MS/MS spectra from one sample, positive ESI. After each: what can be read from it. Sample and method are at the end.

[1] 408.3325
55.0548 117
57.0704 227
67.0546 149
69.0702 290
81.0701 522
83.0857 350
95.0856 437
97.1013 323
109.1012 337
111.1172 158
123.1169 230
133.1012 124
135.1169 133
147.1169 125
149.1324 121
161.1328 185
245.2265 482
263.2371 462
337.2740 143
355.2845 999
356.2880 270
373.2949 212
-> Tentative composition C21H46NO6+. This ion alone may not settle the call. RT 4.5 min.
Fragment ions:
- 55.0548 = C4H7+
- 57.0704 = C4H9+
- 67.0546 = C5H7+
- 69.0702 = C5H9+
- 81.0701 = C6H9+
- 83.0857 = C6H11+
- 95.0856 = C7H11+
- 97.1013 = C7H13+
- 109.1012 = C8H13+
- 111.1172 = C8H15+
- 123.1169 = C9H15+
- 133.1012 = C10H13+
- 135.1169 = C10H15+
- 147.1169 = C11H15+
- 149.1324 = C11H17+
- 161.1328 = C12H17+
- 245.2265 = C18H29+
- 263.2371 = C18H31O+
- 337.2740 = C21H37O3+
- 355.2845 = C21H39O4+
- 373.2949 = C21H41O5+

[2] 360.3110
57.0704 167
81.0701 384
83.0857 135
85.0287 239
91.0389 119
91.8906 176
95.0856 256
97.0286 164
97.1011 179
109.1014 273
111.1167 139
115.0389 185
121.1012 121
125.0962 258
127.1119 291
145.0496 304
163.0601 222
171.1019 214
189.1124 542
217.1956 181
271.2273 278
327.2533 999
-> Formula candidates: C20H42NO4+, score 0.67. Under C20H42NO4+: peaks explained: 271.2273 C16H31O3+, 189.1124 C9H17O4+, 171.1019 C9H15O3+, 145.0496 C6H9O4+, 127.1119 C8H15O+, 125.0962 C8H13O+, 121.1012 C9H13+, 115.0389 C5H7O3+, 111.1167 C8H15+, 109.1014 C8H13+, 97.1011 C7H13+, 97.0286 C5H5O2+, 95.0856 C7H11+, 91.0389 C3H7O3+, 85.0287 C4H5O2+, 83.0857 C6H11+, 81.0701 C6H9+, 57.0704 C4H9+. RT 5.0 min.

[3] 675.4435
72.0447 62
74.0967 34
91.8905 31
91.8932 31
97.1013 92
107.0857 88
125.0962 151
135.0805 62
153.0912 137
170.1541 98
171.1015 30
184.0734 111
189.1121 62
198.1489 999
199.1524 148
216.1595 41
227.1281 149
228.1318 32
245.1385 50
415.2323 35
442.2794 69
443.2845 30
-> Fragments with one fitting formula: 170.1541 C10H20NO+, 153.0912 C9H13O2+, 135.0805 C9H11O+, 125.0962 C8H13O+, 107.0857 C8H11+, 97.1013 C7H13+, 72.0447 C3H6NO+. Formula candidates: C34H63N2O11+, score 0.19. RT 4.7 min.

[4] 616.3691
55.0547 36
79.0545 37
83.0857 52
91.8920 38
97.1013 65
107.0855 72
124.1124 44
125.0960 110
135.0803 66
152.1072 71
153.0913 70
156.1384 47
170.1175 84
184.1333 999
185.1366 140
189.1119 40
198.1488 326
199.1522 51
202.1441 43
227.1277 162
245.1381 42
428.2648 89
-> Formula candidates: C31H54NO11+, score 0.69. Under C31H54NO11+: peaks explained: 428.2648 C22H38NO7+, 245.1381 C12H21O5+, 227.1277 C12H19O4+, 202.1441 C10H20NO3+, 198.1488 C11H20NO2+, 189.1119 C9H17O4+, 184.1333 C10H18NO2+, 170.1175 C9H16NO2+, 156.1384 C9H18NO+, 153.0913 C9H13O2+, 152.1072 C9H14NO+, 135.0803 C9H11O+, 125.0960 C8H13O+, 107.0855 C8H11+, 97.1013 C7H13+, 83.0857 C6H11+. RT 4.4 min.

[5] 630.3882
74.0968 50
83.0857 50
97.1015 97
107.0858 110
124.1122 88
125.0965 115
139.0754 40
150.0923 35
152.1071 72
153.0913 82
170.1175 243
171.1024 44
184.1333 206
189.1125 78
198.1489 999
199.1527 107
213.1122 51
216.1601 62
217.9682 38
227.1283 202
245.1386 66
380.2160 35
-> Fragments with one fitting formula: 170.1175 C9H16NO2+, 153.0913 C9H13O2+, 152.1071 C9H14NO+, 125.0965 C8H13O+, 124.1122 C8H14N+, 107.0858 C8H11+, 97.1015 C7H13+, 83.0857 C6H11+. Formula candidates: C31H57N3O8P+, score 0.48. RT 4.6 min.

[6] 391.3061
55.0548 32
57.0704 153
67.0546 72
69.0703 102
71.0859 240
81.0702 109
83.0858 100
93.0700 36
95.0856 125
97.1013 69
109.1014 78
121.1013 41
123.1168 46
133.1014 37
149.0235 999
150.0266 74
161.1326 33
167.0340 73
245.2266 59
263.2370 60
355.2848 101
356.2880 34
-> Ion C21H43O6+, likely [M+H]+ of C21H42O6; structure open. RT 4.5 min.

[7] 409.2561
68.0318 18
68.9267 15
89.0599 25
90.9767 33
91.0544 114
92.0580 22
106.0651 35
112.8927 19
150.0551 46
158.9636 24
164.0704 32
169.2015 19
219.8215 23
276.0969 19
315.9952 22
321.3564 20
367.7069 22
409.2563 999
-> Fragments with one fitting formula: 106.0651 C7H8N+, 91.0544 C7H7+, 89.0599 C4H9O2+. RT 5.0 min.

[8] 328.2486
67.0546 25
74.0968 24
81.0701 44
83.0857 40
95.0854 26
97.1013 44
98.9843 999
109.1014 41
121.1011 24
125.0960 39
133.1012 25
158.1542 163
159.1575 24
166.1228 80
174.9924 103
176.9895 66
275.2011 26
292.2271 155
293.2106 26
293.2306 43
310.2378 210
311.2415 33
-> Tentative composition C18H34NO4+. Much of the strong signal is not assigned to this ion. RT 4.5 min.

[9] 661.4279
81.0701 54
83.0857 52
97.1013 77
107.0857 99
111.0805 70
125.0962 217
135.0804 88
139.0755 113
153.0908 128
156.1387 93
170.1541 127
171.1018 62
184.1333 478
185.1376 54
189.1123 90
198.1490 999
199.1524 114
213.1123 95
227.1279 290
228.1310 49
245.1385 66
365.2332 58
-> Fragments with one fitting formula: 171.1018 C9H15O3+, 170.1541 C10H20NO+, 156.1387 C9H18NO+, 139.0755 C8H11O2+, 135.0804 C9H11O+, 125.0962 C8H13O+, 111.0805 C7H11O+, 107.0857 C8H11+, 97.1013 C7H13+, 83.0857 C6H11+, 81.0701 C6H9+. Formula candidates: C33H61N2O11+, score 0.21. RT 4.5 min.

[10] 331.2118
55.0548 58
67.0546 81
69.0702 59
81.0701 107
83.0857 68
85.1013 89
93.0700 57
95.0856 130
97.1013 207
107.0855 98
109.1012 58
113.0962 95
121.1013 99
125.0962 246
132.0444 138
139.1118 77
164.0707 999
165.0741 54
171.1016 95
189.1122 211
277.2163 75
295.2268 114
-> Tentative composition C17H31O6+. This ion alone may not settle the call. Much of the strong signal is not assigned to this ion. RT 4.2 min.

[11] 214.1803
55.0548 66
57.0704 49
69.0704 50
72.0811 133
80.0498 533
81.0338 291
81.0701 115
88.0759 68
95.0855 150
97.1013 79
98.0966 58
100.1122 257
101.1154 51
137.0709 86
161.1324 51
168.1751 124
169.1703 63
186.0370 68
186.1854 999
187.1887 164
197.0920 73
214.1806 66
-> Ion C12H24NO2+, likely [M+H]+ of C12H23NO2; structure open. RT 4.3 min.
Fragment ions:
- 55.0548 = C4H7+
- 57.0704 = C4H9+
- 69.0704 = C5H9+
- 72.0811 = C4H10N+
- 80.0498 = C5H6N+
- 81.0338 = C5H5O+
- 81.0701 = C6H9+
- 88.0759 = C4H10NO+
- 95.0855 = C7H11+
- 97.1013 = C7H13+
- 98.0966 = C6H12N+
- 100.1122 = C6H14N+
- 161.1324 = C12H17+
- 168.1751 = C11H22N+
- 186.1854 = C11H24NO+
- 214.1806 = precursor

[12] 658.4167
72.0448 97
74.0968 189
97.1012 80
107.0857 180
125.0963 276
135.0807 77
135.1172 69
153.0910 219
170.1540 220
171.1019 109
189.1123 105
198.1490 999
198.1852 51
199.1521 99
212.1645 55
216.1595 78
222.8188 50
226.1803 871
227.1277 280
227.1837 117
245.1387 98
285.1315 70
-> Formula candidates: C34H60NO11+, score 0.71. Under C34H60NO11+: main product ions: 245.1387 C12H21O5+, 227.1277 C12H19O4+, 226.1803 C13H24NO2+, 216.1595 C11H22NO3+, 212.1645 C12H22NO2+, 198.1852 C12H24NO+, 198.1490 C11H20NO2+, 189.1123 C9H17O4+, 171.1019 C9H15O3+, 170.1540 C10H20NO+, 153.0910 C9H13O2+, 135.1172 C10H15+, 135.0807 C9H11O+, 125.0963 C8H13O+, 107.0857 C8H11+, 97.1012 C7H13+. RT 5.0 min.

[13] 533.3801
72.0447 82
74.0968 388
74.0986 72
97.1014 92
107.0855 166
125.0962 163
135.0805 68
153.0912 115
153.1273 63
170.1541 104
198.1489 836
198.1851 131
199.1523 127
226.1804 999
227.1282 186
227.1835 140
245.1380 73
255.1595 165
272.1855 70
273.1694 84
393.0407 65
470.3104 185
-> Formula candidates: C27H53N2O8+, score 0.58. Under C27H53N2O8+: main product ions: 470.3104 C25H44NO7+, 273.1694 C14H25O5+, 272.1855 C14H26NO4+, 255.1595 C14H23O4+, 245.1380 C12H21O5+, 227.1282 C12H19O4+, 226.1804 C13H24NO2+, 198.1851 C12H24NO+, 198.1489 C11H20NO2+, 170.1541 C10H20NO+, 153.1273 C10H17O+, 153.0912 C9H13O2+, 135.0805 C9H11O+, 125.0962 C8H13O+, 107.0855 C8H11+, 97.1014 C7H13+, 74.0968 C4H12N+, 72.0447 C3H6NO+. RT 4.3 min.

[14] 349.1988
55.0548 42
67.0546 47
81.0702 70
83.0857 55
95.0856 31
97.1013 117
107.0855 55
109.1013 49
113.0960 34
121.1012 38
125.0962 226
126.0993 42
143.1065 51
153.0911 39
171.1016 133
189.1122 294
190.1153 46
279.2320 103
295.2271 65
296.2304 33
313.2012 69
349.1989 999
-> Ion C18H30NaO5+, likely [M+Na]+ of C18H30O5; structure open. This ion alone may not settle the call. RT 4.3 min.
Fragment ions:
- 55.0548 = C4H7+
- 67.0546 = C5H7+
- 81.0702 = C6H9+
- 83.0857 = C6H11+
- 95.0856 = C7H11+
- 97.1013 = C7H13+
- 107.0855 = C8H11+
- 109.1013 = C8H13+
- 113.0960 = C7H13O+
- 121.1012 = C9H13+
- 125.0962 = C8H13O+
- 143.1065 = C8H15O2+
- 153.0911 = C9H13O2+
- 171.1016 = C9H15O3+
- 189.1122 = C9H17O4+
- 313.2012 = C17H29O5+
- 349.1989 = precursor

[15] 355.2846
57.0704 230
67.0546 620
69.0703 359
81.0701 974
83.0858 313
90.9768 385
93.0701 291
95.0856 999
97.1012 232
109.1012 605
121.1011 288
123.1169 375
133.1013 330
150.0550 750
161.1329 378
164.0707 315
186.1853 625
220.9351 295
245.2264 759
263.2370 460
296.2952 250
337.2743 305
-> Ion C21H39O4+, likely [M+H]+ of C21H38O4; structure open. RT 5.0 min.
Fragment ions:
- 57.0704 = C4H9+
- 67.0546 = C5H7+
- 69.0703 = C5H9+
- 81.0701 = C6H9+
- 83.0858 = C6H11+
- 93.0701 = C7H9+
- 95.0856 = C7H11+
- 97.1012 = C7H13+
- 109.1012 = C8H13+
- 121.1011 = C9H13+
- 123.1169 = C9H15+
- 133.1013 = C10H13+
- 161.1329 = C12H17+
- 245.2264 = C18H29+
- 263.2370 = C18H31O+
- 337.2743 = C21H37O3+

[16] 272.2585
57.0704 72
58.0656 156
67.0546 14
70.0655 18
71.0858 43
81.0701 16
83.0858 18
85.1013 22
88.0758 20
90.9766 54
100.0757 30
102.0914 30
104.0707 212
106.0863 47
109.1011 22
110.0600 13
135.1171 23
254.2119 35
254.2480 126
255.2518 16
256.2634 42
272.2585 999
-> [M+H]+ of C16H33NO2; a weak lead is 2-(Dodecyldimethylammonio)acetate, CCCCCCCCCCCC[N+](C)(C)CC(=O)[O-] or something close to it. RT 4.2 min.
Possible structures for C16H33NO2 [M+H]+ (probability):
- 0.69 2-(Dodecyldimethylammonio)acetate, CCCCCCCCCCCC[N+](C)(C)CC(=O)[O-]
- 0.31 other
Fragment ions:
- 57.0704 = C4H9+
- 58.0656 = C3H8N+
- 67.0546 = C5H7+
- 70.0655 = C4H8N+
- 71.0858 = C5H11+
- 81.0701 = C6H9+
- 83.0858 = C6H11+
- 85.1013 = C6H13+
- 88.0758 = C4H10NO+
- 100.0757 = C5H10NO+
- 102.0914 = C5H12NO+
- 104.0707 = C4H10NO2+
- 106.0863 = C4H12NO2+
- 109.1011 = C8H13+
- 135.1171 = C10H15+
- 254.2480 = C16H32NO+
- 272.2585 = precursor

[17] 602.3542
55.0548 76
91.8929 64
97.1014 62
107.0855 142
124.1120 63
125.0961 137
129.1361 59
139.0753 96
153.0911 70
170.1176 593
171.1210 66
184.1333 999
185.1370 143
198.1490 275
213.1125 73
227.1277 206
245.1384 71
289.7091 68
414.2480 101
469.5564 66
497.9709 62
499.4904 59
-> Ion C30H52NO11+, likely [M+H]+ of C30H51NO11; structure open. This ion alone may not settle the call. RT 4.3 min.
Fragment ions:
- 55.0548 = C4H7+
- 97.1014 = C7H13+
- 107.0855 = C8H11+
- 124.1120 = C8H14N+
- 125.0961 = C8H13O+
- 139.0753 = C8H11O2+
- 153.0911 = C9H13O2+
- 170.1176 = C9H16NO2+
- 184.1333 = C10H18NO2+
- 198.1490 = C11H20NO2+
- 213.1125 = C11H17O4+
- 227.1277 = C12H19O4+
- 245.1384 = C12H21O5+
- 414.2480 = C21H36NO7+

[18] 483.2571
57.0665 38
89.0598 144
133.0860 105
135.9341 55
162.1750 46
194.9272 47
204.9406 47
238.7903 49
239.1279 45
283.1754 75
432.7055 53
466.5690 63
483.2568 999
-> Tentative composition C23H40NaO9+. This ion alone may not settle the call. RT 4.3 min.

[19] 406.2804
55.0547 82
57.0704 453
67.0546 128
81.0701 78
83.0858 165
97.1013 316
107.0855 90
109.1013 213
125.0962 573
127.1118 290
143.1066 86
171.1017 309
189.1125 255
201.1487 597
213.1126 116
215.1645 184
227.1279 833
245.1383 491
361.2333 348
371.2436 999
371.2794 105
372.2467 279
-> Tentative composition C20H40NO7+. RT 4.9 min.
Fragment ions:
- 55.0547 = C4H7+
- 57.0704 = C4H9+
- 67.0546 = C5H7+
- 81.0701 = C6H9+
- 83.0858 = C6H11+
- 97.1013 = C7H13+
- 107.0855 = C8H11+
- 109.1013 = C8H13+
- 125.0962 = C8H13O+
- 127.1118 = C8H15O+
- 143.1066 = C8H15O2+
- 171.1017 = C9H15O3+
- 189.1125 = C9H17O4+
- 201.1487 = C11H21O3+
- 213.1126 = C11H17O4+
- 215.1645 = C12H23O3+
- 245.1383 = C12H21O5+
- 371.2436 = C20H35O6+

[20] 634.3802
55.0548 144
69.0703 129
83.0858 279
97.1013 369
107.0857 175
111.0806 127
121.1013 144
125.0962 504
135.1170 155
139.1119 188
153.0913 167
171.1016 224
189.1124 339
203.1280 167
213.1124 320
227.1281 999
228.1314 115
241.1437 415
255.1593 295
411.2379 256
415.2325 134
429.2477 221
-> Tentative composition C31H56NO12+. RT 4.8 min.
Fragment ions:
- 55.0548 = C4H7+
- 69.0703 = C5H9+
- 83.0858 = C6H11+
- 97.1013 = C7H13+
- 107.0857 = C8H11+
- 111.0806 = C7H11O+
- 121.1013 = C9H13+
- 125.0962 = C8H13O+
- 135.1170 = C10H15+
- 139.1119 = C9H15O+
- 153.0913 = C9H13O2+
- 171.1016 = C9H15O3+
- 189.1124 = C9H17O4+
- 203.1280 = C10H19O4+
- 213.1124 = C11H17O4+
- 227.1281 = C12H19O4+
- 241.1437 = C13H21O4+
- 255.1593 = C14H23O4+
- 411.2379 = C22H35O7+
- 415.2325 = C21H35O8+
- 429.2477 = C22H37O8+

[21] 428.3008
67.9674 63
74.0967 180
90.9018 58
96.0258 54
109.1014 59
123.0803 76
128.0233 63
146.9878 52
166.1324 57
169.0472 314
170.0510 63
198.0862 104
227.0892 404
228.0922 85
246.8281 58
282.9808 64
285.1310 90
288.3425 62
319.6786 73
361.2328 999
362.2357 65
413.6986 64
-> Fragments with one fitting formula: 123.0803 C8H11O+, 109.1014 C8H13+, 74.0967 C4H12N+. RT 4.8 min.

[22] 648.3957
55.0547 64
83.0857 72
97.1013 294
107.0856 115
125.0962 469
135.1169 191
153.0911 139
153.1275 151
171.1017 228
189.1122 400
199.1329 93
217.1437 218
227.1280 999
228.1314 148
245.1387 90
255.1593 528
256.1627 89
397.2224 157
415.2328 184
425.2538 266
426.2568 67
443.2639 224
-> Tentative composition C32H58NO12+. RT 4.9 min.
Fragment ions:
- 55.0547 = C4H7+
- 83.0857 = C6H11+
- 97.1013 = C7H13+
- 107.0856 = C8H11+
- 125.0962 = C8H13O+
- 135.1169 = C10H15+
- 153.0911 = C9H13O2+
- 153.1275 = C10H17O+
- 171.1017 = C9H15O3+
- 189.1122 = C9H17O4+
- 199.1329 = C11H19O3+
- 217.1437 = C11H21O4+
- 227.1280 = C12H19O4+
- 245.1387 = C12H21O5+
- 255.1593 = C14H23O4+
- 397.2224 = C21H33O7+
- 415.2328 = C21H35O8+
- 425.2538 = C23H37O7+
- 443.2639 = C23H39O8+

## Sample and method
Organism: Homo sapiens
Mass spectrometer: Q Exactive
This injection: material: human milk
